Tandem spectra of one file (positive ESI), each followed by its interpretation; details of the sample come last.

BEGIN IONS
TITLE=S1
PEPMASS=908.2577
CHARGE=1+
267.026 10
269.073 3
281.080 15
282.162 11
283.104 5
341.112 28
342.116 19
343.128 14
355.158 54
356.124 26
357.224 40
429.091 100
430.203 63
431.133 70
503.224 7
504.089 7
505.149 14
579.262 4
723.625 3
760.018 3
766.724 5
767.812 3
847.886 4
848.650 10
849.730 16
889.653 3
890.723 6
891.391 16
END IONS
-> Reads as siloxane background ion. This scan alone may not settle the call. Elutes at 65.6 min.

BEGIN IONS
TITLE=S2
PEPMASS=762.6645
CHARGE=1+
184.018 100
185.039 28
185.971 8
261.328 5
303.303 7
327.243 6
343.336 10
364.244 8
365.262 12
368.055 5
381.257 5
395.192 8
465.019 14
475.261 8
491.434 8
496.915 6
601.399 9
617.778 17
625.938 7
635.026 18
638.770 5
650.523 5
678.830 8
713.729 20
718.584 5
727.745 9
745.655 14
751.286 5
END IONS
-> Composition C47H88NO6+; not identified further. This scan alone may not settle the call. Elutes at 65.7 min.

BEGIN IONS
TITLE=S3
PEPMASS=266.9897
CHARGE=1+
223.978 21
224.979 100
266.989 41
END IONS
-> Reads as inorganic or metal-containing ion. Elutes at 65.8 min.

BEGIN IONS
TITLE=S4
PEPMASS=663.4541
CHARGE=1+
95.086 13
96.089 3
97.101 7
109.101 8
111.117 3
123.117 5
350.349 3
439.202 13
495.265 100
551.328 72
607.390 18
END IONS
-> Losses from the precursor: C4H8 to 607.390. Assigned ions: 607.390 C38H56O4P+, 551.328 C34H48O4P+, 495.265 C30H40O4P+. Likely Tris(2,4-di-tert-butylphenyl)phosphate, CC(C)(C)c1ccc(OP(=O)(Oc2ccc(C(C)(C)C)cc2C(C)(C)C)Oc2ccc(C(C)(C)C)cc2C(C)(C)C)c(C(C)(C)C)c1 (C42H63O4P, [M+H]+). Likely class: Organic phosphoric acids and derivatives. Elutes at 65.8 min.
Possible structures for C42H63O4P [M+H]+ (probability): Tris(2,4-di-tert-butylphenyl)phosphate, CC(C)(C)c1ccc(OP(=O)(Oc2ccc(C(C)(C)C)cc2C(C)(C)C)Oc2ccc(C(C)(C)C)cc2C(C)(C)C)c(C(C)(C)C)c1 0.78; tris(3,5-ditert-butylphenyl) phosphate, CC(C)(C)c1cc(OP(=O)(Oc2cc(C(C)(C)C)cc(C(C)(C)C)c2)Oc2cc(C(C)(C)C)cc(C(C)(C)C)c2)cc(C(C)(C)C)c1 0.04; not listed 0.18

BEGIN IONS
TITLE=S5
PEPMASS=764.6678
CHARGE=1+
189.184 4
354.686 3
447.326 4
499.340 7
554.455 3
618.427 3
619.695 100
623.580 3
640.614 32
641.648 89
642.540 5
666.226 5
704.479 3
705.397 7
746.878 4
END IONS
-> Tentative composition C47H88NO6+. The selected precursor is its M+2 isotope peak. Elutes at 65.8 min.

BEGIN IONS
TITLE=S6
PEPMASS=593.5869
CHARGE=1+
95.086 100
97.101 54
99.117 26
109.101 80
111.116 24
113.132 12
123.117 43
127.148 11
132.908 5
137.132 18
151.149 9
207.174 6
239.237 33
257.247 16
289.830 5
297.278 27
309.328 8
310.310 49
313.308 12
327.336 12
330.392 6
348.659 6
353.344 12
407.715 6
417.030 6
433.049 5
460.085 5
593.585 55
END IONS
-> Candidate ion formulas, none certain: C39H77O3+ 0.76. The first would be C39H76O3 as [M+H]+. Under C39H77O3+: assigned ions: 109.101 C8H13+, 97.101 C7H13+, 95.086 C7H11+. Elutes at 65.9 min.

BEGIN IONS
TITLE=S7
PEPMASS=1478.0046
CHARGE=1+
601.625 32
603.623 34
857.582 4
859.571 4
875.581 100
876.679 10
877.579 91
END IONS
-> Tentative composition C81H148NaO17P2+. This scan alone may not settle the call. Some main peaks are unassigned, so the spectrum may be mixed. Elutes at 66.0 min.

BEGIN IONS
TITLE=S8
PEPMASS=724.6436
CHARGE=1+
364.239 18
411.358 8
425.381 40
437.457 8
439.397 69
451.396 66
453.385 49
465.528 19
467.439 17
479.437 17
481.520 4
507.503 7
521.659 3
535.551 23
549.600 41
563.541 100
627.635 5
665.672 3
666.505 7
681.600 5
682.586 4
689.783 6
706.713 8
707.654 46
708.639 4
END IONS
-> Composition C44H86NO6+; not identified further. This scan alone may not settle the call. Elutes at 66.1 min.

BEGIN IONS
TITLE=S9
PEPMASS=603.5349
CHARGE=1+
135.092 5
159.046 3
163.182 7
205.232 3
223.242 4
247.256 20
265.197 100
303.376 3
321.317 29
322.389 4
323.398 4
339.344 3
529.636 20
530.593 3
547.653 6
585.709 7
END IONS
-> Tentative composition C39H71O4+. This scan alone may not settle the call. Elutes at 66.2 min.

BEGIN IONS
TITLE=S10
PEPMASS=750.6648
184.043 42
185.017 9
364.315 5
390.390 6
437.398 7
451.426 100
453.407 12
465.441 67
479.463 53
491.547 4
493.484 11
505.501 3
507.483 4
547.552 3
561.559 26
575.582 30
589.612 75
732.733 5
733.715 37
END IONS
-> Tentative composition C46H88NO6+. This scan alone may not settle the call. Elutes at 66.2 min.

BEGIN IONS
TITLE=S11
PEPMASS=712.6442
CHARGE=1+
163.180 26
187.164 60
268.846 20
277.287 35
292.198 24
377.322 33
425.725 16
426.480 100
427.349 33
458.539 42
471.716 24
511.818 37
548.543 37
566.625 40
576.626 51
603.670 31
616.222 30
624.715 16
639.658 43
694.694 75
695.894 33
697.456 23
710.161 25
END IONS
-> Tentative composition C43H86NO6+. Elutes at 66.5 min.

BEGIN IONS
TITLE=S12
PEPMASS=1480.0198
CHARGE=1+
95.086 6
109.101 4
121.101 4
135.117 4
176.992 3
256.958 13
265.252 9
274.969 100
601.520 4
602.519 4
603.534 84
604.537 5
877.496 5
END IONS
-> Assigned ions: 274.969 C3H10NaO9P2+, 265.252 C18H33O+, 256.958 C3H8NaO8P2+, 95.086 C7H11+. Ion C81H150NaO17P2+, likely [M+Na]+ of C81H150O17P2; structure open. Likely class: Glycerophospholipids. Elutes at 66.6 min.

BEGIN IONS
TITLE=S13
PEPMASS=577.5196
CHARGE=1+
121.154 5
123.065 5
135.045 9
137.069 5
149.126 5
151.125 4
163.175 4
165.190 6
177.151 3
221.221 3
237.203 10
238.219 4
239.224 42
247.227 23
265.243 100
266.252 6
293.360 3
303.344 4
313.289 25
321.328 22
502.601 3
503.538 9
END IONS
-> Composition C37H69O4+; not identified further. This scan alone may not settle the call. Elutes at 66.8 min.

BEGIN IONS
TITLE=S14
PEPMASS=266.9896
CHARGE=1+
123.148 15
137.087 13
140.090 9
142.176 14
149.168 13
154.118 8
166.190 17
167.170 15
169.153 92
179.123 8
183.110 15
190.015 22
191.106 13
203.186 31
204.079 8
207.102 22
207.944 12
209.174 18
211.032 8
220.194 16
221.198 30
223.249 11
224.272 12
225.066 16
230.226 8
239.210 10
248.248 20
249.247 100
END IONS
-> Reads as inorganic or metal-containing ion. This scan alone may not settle the call. Elutes at 67.0 min.

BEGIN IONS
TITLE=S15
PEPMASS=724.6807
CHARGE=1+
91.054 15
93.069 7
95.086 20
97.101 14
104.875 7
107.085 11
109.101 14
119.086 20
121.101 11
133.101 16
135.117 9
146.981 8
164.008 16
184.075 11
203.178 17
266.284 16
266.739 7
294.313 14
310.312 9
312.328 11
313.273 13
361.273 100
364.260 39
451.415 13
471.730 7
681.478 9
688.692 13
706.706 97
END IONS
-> Tentative composition C45H90NO5+. Elutes at 67.3 min.

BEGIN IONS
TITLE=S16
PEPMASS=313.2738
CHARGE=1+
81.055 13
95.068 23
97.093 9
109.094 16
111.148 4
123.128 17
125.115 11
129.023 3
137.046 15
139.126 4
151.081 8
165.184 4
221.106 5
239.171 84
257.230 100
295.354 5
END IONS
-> Composition C19H37O3+; not identified further. This scan alone may not settle the call. Some main peaks are unassigned, so the spectrum may be mixed. Elutes at 67.4 min.

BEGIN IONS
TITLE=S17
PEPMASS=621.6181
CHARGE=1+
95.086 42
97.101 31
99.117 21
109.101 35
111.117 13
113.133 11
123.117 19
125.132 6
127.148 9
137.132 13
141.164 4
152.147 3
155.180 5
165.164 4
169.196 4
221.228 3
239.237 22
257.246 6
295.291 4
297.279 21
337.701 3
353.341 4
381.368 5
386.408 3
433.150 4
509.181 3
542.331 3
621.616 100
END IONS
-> Candidate ion formulas, none certain: C41H81O3+ 0.76. The first would be C41H80O3 as [M+H]+. Under C41H81O3+: assigned ions: 109.101 C8H13+, 95.086 C7H11+. Elutes at 67.4 min.

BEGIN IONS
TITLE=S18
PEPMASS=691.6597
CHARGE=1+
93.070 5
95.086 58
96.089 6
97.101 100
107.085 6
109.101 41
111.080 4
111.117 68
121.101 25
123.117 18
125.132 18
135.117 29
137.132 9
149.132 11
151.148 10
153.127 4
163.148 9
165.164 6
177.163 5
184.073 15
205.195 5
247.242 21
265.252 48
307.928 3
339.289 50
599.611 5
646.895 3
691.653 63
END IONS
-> Candidate ion formulas, none certain: C45H87O4+ 0.87. The first would be C45H86O4 as [M+H]+. Under C45H87O4+: main product ions: 111.117 C8H15+, 97.101 C7H13+, 95.086 C7H11+. Elutes at 67.5 min.

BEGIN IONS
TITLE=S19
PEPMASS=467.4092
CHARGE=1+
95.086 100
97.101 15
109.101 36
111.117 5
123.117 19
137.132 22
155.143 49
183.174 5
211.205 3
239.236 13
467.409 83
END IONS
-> Assigned ions: 155.143 C10H19O+, 137.132 C10H17+, 109.101 C8H13+, 95.086 C7H11+. Tentative composition C29H55O4+. Likely class: Glycerolipids. Elutes at 67.9 min.

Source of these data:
Source: Homo sapiens
Instrument: LTQ Orbitrap Velos
Preparation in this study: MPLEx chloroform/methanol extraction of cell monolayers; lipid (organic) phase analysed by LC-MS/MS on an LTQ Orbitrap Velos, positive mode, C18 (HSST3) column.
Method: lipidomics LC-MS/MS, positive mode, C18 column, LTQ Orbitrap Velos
Treatment: mock infection
Time: 12 h
Strain: Calu-3
Extract: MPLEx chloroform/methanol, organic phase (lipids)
Material: cultured lung cells, lipid extract
Dataset: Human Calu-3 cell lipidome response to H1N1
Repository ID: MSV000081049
